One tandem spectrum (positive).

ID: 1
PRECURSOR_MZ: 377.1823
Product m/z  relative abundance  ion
86.095  17  C5H12N+
99.055  23  C4H7N2O+
116.070  10  C5H10NO2+
120.081  12
129.064  10
129.101  8
130.067  13
132.081  52  C9H10N+
136.074  16  C6H8N4+•
144.082  10
158.085  16
159.091  100  C10H11N2+
160.094  10
169.078  13
170.062  24
171.078  8
185.109  20
187.087  65  C11H11N2O+
188.072  13
215.138  19  C10H19N2O3+
230.130  36
289.114  8
Annotation: Best ion formula, uncertain: C18H25N4O5+. This spectrum alone may not be enough to confirm it. Retention 112 s.
Ranked candidates for C18H24N4O5 [M+H]+: 30% Asn-Pro-Phe, NC(=O)CC(N)C(=O)N1CCCC1C(=O)NC(Cc1ccccc1)C(=O)O; 70% other

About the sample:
Organism: Mus musculus
Mass spectrometer: impact
Method: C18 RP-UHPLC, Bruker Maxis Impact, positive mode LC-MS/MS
